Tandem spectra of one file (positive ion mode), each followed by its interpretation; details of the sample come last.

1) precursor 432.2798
  210.9508 42
  208.9537 51
  177.1125 165 <C8H17O4+>
  133.0864 726 <C6H13O3+>
  100.1129 133
  98.9849 775
  90.0635 33
  89.0606 999 <C4H9O2+>
  87.0450 62 <C4H7O2+>
  57.0711 40 <C4H9+>
Annotation: Tentatively Nonaethylene glycol, OCCOCCOCCOCCOCCOCCOCCOCCOCCO (C18H38O10, [M+NH4]+). Likely class: Organooxygen compounds. Confidence 0.53. Eluted at 12.9 min.
Structure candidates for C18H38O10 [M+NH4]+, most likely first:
- 53% Nonaethylene glycol, OCCOCCOCCOCCOCCOCCOCCOCCOCCO
- 47% not listed

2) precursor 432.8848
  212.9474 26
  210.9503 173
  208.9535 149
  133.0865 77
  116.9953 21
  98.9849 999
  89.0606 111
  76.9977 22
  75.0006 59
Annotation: Reads as inorganic or metal-containing ion. Confidence 0.80. Eluted at 12.5 min.

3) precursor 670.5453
  177.1116 82
  133.0864 201
  117.0915 95 <C6H13O2+>
  89.0606 999
  87.0448 225 <C4H7O2+>
  85.1019 493 <C6H13+>
  83.0864 163 <C6H11+>
  73.0658 209 <C4H9O+>
  71.0866 694 <C5H11+>
  57.0710 424 <C4H9+>
Annotation: Likely formula C35H72O10 ([M+NH4]+, ion C35H76NO10+). Confidence 0.97. Eluted at 13.0 min.
Structure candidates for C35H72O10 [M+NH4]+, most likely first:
- 7% CCCCCCCCCCCCOCC(C)OCC(C)OCC(C)OCC(C)OCC(C)OCCOCCOCCOCCO
- 7% CCCCCCCCCCCCOCCOCCOCCOCCOCCOCCOCCOCCOCCOCCCCC
- 5% CCCCCCCCCCCCOCCOCCOCCOCCOC(C)COC(C)COC(C)COC(C)COC(C)CO
- 5% CCCCCCCCCCCCOCCOCCOCCOCCOCCOCCOCCOCCOCCOCC(C)CC
- 76% not listed

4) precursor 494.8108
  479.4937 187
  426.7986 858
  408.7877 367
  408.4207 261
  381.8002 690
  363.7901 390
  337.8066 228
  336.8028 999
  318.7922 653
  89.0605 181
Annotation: Reads as inorganic or metal-containing ion. Confidence 0.80. Eluted at 13.0 min.

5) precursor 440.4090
  440.4091 752 <C27H54NO3+ precursor>
  341.3242 248
  340.3216 999 <C21H42NO2+>
  300.2909 189 <C18H38NO2+>
  283.2622 290
  100.1129 211 <C6H14N+>
  89.0604 115
  87.0450 399 <C4H7O2+>
  62.0611 133 <C2H8NO+>
  59.0501 126 <C3H7O+>
Annotation: Likely formula C27H53NO3 ([M+H]+, ion C27H54NO3+). Confidence 0.89. Eluted at 12.9 min.
Structure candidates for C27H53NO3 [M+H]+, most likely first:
- 20% CCCCCCCCCCCCCCCC(=O)OCCN1C(C)(C)CC(O)CC1(C)C (in silico)
- 80% not listed

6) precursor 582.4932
  133.0865 57
  131.1071 147 <C7H15O2+>
  100.1128 44
  89.0606 999
  87.0447 146 <C4H7O2+>
  85.1021 295 <C6H13+>
  73.0657 108 <C4H9O+>
  71.0865 386 <C5H11+>
  59.0502 158 <C3H7O+>
  57.0710 290 <C4H9+>
Annotation: Likely formula C31H64O8 ([M+NH4]+, ion C31H68NO8+). Likely class: Organooxygen compounds. Confidence 0.98. Eluted at 12.8 min.
Structure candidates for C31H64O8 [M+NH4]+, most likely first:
- 9% CCCCCCCCCCCCOCC(C)OCC(C)OCC(C)OCC(C)OCC(C)OCCOCCO
- 4% CCCCCCCCCCCCCOCC(C)OCC(C)OCC(C)OCC(C)OCCOCCOCCO
- 87% not listed

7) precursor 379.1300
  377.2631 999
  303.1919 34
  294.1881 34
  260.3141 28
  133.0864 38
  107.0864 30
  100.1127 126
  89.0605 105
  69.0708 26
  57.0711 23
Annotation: Composition C21H24KO4+; not identified further. Another ion of the same compound would help confirm this. Some main peaks are unassigned, so the spectrum may be mixed. Eluted at 12.7 min.

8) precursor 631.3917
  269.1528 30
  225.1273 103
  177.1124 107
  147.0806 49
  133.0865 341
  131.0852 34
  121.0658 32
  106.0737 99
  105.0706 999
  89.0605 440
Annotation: Small ions: 133.0865 C6H13O3+, 105.0706 C8H9+, 89.0605 C4H9O2+. Often a marker: 133.0865 (polyethylene glycol unit), 89.0605 (polyethylene glycol unit); isomers are possible. Formula: undetermined. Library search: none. Eluted at 12.7 min.

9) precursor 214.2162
  149.9405 74
  111.1174 61 <C8H15+>
  101.0605 113
  88.0765 110 <C4H10NO+>
  87.0449 66
  85.1021 54 <C6H13+>
  73.0658 57 <C4H9O+>
  71.0865 55 <C5H11+>
  69.0709 71 <C5H9+>
  60.0455 999 <C2H6NO+>
Annotation: Ion formula probably C13H28NO+. The call may need more than this one scan. Confidence 0.83. Eluted at 13.0 min.
Structure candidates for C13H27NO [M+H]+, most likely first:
- 14% N-(9-methyldecyl)acetamide, CC(=O)NCCCCCCCCC(C)C
- 86% not listed

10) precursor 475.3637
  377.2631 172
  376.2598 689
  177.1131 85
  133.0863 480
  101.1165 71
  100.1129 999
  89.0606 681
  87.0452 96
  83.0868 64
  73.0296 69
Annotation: Small ions: 100.1129 C6H14N+, 89.0606 C4H9O2+, 87.0452 C4H7O2+. Often a marker: 89.0606 (polyethylene glycol unit); isomers are possible. Formula: undetermined. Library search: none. Eluted at 12.8 min.

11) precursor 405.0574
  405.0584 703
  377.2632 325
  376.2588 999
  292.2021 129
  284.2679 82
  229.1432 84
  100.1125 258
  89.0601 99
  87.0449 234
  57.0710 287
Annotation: Small ions: 100.1125 C6H14N+, 89.0601 C4H9O2+, 87.0449 C4H7O2+. Formula: undetermined. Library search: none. Eluted at 12.7 min.

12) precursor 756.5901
  367.3213 194 <C23H43O3+>
  276.2693 425 <C19H34N+>
  184.0744 275 <C5H15NO4P+>
  95.0867 210 <C7H11+>
  89.0605 415
  85.1021 556 <C6H13+>
  81.0709 264 <C6H9+>
  71.0865 999 <C5H11+>
  57.0710 660 <C4H9+>
  57.0347 257 <C3H5O+>
Annotation: Likely formula C43H82NO7P ([M+H]+, ion C43H83NO7P+). Confidence 0.76. Eluted at 13.1 min.

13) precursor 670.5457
  177.1124 90
  133.0863 216
  117.0915 159 <C6H13O2+>
  89.0606 999
  87.0447 235 <C4H7O2+>
  85.1020 433 <C6H13+>
  83.0864 78 <C6H11+>
  73.0657 207 <C4H9O+>
  71.0867 786 <C5H11+>
  57.0710 445 <C4H9+>
Annotation: Likely formula C35H72O10 ([M+NH4]+, ion C35H76NO10+). Confidence 0.97. Eluted at 12.6 min.
Structure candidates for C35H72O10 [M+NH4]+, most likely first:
- 7% CCCCCCCCCCCCOCC(C)OCC(C)OCC(C)OCC(C)OCC(C)OCCOCCOCCOCCO
- 7% CCCCCCCCCCCCOCCOCCOCCOCCOCCOCCOCCOCCOCCOCCCCC
- 5% CCCCCCCCCCCCOCCOCCOCCOCCOC(C)COC(C)COC(C)COC(C)COC(C)CO
- 5% CCCCCCCCCCCCOCCOCCOCCOCCOCCOCCOCCOCCOCCOCC(C)CC
- 76% not listed

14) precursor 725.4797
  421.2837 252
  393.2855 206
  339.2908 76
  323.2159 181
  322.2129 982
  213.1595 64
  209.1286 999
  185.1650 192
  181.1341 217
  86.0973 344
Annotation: Small ions: 86.0973 C5H12N+. Often a marker: 86.0973 (leucine or isoleucine immonium); isomers are possible. Formula: undetermined. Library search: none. Eluted at 13.1 min.

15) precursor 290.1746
  290.1751 999 <C17H24NO3+ precursor>
  249.1666 38
  248.1647 278 <C15H22NO2+>
  213.1288 17 <C15H17O+>
  129.0555 20 <C6H9O3+>
  117.0550 19 <C5H9O3+>
  105.0701 22 <C8H9+>
  101.0604 50 <C5H9O2+>
  73.0658 18 <C4H9O+>
  71.0863 15 <C5H11+>
Annotation: Ion formula probably C17H24NO3+. Confidence 0.87. Eluted at 12.9 min.

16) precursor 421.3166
  378.2647 48
  377.2635 316
  376.2597 999 <C21H34N3O3+>
  149.0235 77 <C8H5O3+>
  100.1128 67 <C6H14N+>
  89.0606 61
  85.1018 60 <C6H13+>
  71.0866 105 <C5H11+>
  57.0709 47 <C4H9+>
Annotation: Ion formula probably C23H41N4O3+. Confidence 0.51. Eluted at 13.1 min.

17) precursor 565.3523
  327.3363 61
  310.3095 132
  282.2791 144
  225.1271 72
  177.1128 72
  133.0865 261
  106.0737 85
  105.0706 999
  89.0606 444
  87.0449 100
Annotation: Small ions: 133.0865 C6H13O3+, 105.0706 C8H9+, 89.0606 C4H9O2+, 87.0449 C4H7O2+. Often a marker: 133.0865 (polyethylene glycol unit), 89.0606 (polyethylene glycol unit); isomers are possible. Formula: undetermined. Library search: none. Eluted at 13.0 min.

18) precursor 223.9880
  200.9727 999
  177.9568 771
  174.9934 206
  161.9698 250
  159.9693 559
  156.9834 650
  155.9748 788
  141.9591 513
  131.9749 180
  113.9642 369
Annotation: Reads as inorganic or metal-containing ion. Confidence 0.80. Eluted at 12.4 min.

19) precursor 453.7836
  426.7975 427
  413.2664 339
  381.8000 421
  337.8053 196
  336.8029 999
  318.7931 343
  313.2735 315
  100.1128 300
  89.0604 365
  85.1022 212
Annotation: Small ions: 100.1128 C6H14N+, 89.0604 C4H9O2+, 85.1022 C6H13+. Often a marker: 89.0604 (polyethylene glycol unit); isomers are possible. Formula: undetermined. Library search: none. Eluted at 13.1 min.

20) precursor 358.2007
  192.1104 136
  191.1070 999 <C12H15O2+ from *C(C)(C)c1ccc(OCC2CO2)cc1>
  161.0963 205 <C11H13O+>
  135.0808 80 <C9H11O+>
  133.0864 38
  100.1126 112
  89.0605 105
  87.0448 80 <C4H7O2+>
  83.0864 36
  71.0866 41 <C5H11+>
Annotation: Likely Bisphenol A diglycidyl ether, CC(C)(c1ccc(OCC2CO2)cc1)c1ccc(OCC2CO2)cc1 (C21H24O4, [M+NH4]+). Likely class: Benzene and substituted derivatives. Confidence 0.86. Eluted at 12.8 min.
Structure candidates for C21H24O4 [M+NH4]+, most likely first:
- 86% Bisphenol A diglycidyl ether, CC(C)(c1ccc(OCC2CO2)cc1)c1ccc(OCC2CO2)cc1
- 14% not listed

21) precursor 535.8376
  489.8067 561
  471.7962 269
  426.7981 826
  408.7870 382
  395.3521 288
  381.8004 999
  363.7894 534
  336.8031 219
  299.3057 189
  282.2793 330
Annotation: Reads as inorganic or metal-containing ion. Confidence 0.80. Eluted at 13.1 min.

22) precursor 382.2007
  382.2010 287 <C23H28NO4+ precursor>
  336.8953 69
  232.1329 106 <C14H18NO2+>
  192.1106 106
  191.1071 999 <C12H15O2+>
  173.0963 98 <C12H13O+>
  135.0810 118 <C9H11O+>
  98.0612 59 <C5H8NO+>
  87.0448 97 <C4H7O2+>
  56.0506 76 <C3H6N+>
Annotation: Likely formula C23H27NO4 ([M+H]+, ion C23H28NO4+). Likely class: Benzene and substituted derivatives. Confidence 0.78. Eluted at 12.7 min.
Structure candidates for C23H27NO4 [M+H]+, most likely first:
- 6% C=C1NCC(COc2ccc(C(C)(C)c3ccc(OCC4CO4)cc3)cc2)O1 (in silico)
- 5% CC(=O)N1CC(Oc2ccc(C(C)(C)c3ccc(OCC4CO4)cc3)cc2)C1 (in silico)
- 89% not listed

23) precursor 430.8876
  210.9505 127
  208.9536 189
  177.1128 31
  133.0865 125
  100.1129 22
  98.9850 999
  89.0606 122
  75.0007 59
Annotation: Reads as inorganic or metal-containing ion. Confidence 0.80. Eluted at 12.5 min.

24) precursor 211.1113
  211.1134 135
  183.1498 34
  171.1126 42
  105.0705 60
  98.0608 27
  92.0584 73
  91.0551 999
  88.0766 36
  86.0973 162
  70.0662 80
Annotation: Small ions: 105.0705 C8H9+, 91.0551 C7H7+, 86.0973 C5H12N+. Often a marker: 91.0551 (benzyl or tropylium), 86.0973 (leucine or isoleucine immonium); isomers are possible. Tentative formulas, best first: C7H19N2O3S+ (73% of fragment height). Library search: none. Eluted at 12.9 min.

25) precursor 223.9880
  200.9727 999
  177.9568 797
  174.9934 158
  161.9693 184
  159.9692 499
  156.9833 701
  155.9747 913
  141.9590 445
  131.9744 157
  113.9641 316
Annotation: Reads as inorganic or metal-containing ion. Confidence 0.80. Eluted at 13.0 min.

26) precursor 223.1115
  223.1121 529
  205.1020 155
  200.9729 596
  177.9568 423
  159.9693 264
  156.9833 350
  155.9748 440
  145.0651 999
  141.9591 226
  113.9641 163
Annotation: Ion formula probably C16H15O+. Some main peaks are unassigned, so the spectrum may be mixed. Eluted at 12.5 min.

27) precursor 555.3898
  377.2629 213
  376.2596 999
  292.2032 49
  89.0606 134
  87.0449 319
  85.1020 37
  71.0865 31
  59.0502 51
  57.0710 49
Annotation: Small ions: 89.0606 C4H9O2+, 87.0449 C4H7O2+, 59.0502 C3H7O+. Formula: undetermined. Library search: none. Eluted at 13.1 min.

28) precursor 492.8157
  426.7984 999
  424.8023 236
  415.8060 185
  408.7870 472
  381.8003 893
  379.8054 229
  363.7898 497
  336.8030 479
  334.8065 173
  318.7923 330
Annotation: Reads as inorganic or metal-containing ion. Confidence 0.80. Eluted at 12.8 min.

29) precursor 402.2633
  376.2601 714
  283.2628 323
  255.1017 195
  235.1330 746 <C14H19O3+>
  179.0707 856 <C10H11O3+>
  163.1119 999 <C11H15O+>
  133.0868 131
  107.0498 230 <C7H7O+>
  100.1131 153 <C6H14N+>
  89.0608 152
Annotation: Ion formula probably C24H36NO4+. Confidence 0.81. Eluted at 12.6 min.

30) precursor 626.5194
  133.0864 243
  117.0912 186 <C6H13O2+>
  99.1175 106 <C7H15+>
  97.1016 85 <C7H13+>
  95.0864 89 <C7H11+>
  89.0607 999
  85.1021 553 <C6H13+>
  71.0866 825 <C5H11+>
  59.0503 90 <C3H7O+>
  57.0710 562 <C4H9+>
Annotation: Likely formula C33H68O9 ([M+NH4]+, ion C33H72NO9+). Likely class: Organooxygen compounds. Confidence 0.95. Eluted at 12.5 min.
Structure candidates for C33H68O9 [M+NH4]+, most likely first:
- 18% CCCCCCCCCCCCCCCCCOCCOCCOCCOCCOCCOCCOCCOCCO
- 9% CCCCCCCCCCCCCCCOCC(C)OCC(C)OCCOCCOCCOCCOCCOCCO
- 6% CCCCCCCCCCCCOCC(C)OCC(C)OCC(C)OCC(C)OCC(C)OCCOCCOCCO
- 67% not listed

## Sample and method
Mass spectrometer: Q Exactive
Sample metadata: run type: blank
Title: Fusarium
MassIVE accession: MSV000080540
